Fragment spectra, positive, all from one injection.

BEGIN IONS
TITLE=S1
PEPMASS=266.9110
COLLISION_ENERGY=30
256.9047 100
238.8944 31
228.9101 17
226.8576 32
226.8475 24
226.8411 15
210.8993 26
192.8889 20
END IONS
Likely inorganic or metal-containing ion. Estimated probability 0.65.

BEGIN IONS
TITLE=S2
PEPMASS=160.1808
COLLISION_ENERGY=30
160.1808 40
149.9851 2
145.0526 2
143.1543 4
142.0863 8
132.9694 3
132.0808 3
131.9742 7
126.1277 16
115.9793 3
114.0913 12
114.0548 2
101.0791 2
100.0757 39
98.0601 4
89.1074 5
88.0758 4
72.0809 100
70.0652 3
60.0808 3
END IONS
Tentative composition C8H22N3+. This spectrum alone may not be enough to confirm it. Estimated probability 0.77.

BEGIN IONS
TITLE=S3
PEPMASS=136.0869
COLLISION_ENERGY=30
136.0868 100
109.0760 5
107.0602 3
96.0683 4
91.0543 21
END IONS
Neutral losses: HCN to 109.0760. Main product ions: 109.0760 C6H9N2+, 107.0602 C6H7N2+. Ion formula C7H10N3+; adduct and structure open.

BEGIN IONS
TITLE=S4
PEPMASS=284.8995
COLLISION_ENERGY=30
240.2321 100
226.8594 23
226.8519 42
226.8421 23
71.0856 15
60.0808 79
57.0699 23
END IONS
Fragments with one fitting formula: 71.0856 C5H11+, 60.0808 C3H10N+, 57.0699 C4H9+.

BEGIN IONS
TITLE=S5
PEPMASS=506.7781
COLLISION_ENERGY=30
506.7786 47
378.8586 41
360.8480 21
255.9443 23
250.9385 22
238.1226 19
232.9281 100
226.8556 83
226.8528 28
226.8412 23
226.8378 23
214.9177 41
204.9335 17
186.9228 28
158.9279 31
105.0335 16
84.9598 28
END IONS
Likely inorganic or metal-containing ion. Estimated probability 0.65.

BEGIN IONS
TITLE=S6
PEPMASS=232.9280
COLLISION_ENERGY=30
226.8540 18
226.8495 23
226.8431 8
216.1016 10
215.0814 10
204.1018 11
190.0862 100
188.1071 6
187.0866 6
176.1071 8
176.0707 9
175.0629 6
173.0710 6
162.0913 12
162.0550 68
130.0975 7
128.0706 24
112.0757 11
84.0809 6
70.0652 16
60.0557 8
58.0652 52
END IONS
Unassigned.

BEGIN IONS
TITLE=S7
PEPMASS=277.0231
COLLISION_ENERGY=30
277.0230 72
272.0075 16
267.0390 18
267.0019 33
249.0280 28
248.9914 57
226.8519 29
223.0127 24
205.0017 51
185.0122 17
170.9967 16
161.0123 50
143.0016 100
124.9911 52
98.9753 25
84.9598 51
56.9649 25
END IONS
Neutral losses: CO to 249.0280, C2H4 to 248.9914.

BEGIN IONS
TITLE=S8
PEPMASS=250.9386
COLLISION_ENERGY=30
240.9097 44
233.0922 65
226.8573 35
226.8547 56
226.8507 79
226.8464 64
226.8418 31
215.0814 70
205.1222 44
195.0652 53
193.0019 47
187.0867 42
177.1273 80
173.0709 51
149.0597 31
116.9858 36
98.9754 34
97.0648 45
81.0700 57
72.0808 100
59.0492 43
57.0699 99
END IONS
Not annotated.

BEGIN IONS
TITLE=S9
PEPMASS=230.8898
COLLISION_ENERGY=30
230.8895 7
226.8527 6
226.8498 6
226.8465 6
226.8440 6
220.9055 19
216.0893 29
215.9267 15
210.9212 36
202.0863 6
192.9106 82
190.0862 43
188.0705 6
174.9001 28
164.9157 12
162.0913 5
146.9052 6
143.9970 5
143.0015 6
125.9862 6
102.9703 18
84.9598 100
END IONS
Likely inorganic or metal-containing ion. Estimated probability 0.80.

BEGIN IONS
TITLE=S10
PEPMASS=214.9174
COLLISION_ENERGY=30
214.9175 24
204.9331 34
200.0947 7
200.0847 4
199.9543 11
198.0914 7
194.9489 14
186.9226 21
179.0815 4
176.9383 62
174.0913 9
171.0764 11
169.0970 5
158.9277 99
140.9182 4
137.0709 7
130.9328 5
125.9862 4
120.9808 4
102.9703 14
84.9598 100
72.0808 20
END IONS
Likely inorganic or metal-containing ion. Estimated probability 0.80.

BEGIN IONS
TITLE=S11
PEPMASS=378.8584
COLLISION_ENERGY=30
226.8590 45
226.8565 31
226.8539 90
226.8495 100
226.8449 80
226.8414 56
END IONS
Likely inorganic or metal-containing ion. Estimated probability 0.65.

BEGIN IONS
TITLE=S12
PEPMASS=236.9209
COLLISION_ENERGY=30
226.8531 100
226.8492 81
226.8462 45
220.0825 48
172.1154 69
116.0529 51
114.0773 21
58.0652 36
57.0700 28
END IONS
Not annotated.

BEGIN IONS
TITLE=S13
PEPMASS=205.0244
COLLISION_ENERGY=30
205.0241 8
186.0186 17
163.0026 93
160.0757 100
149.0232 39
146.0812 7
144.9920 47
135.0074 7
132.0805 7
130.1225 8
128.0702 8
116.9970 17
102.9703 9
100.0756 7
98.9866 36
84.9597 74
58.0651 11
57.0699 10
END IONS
Probably not a sample metabolite as such: calcium adduct ion, CaC3H9N4O4+. Estimated probability 0.78.

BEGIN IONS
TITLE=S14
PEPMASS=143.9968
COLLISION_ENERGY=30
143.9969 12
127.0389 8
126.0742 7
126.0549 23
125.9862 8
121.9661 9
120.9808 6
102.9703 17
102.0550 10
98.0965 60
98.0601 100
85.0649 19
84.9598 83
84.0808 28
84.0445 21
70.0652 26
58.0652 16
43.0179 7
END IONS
Unknown.

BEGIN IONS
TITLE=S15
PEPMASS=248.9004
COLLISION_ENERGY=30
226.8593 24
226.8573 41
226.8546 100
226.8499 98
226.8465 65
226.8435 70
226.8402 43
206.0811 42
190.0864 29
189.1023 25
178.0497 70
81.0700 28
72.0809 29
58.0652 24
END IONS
Not annotated.
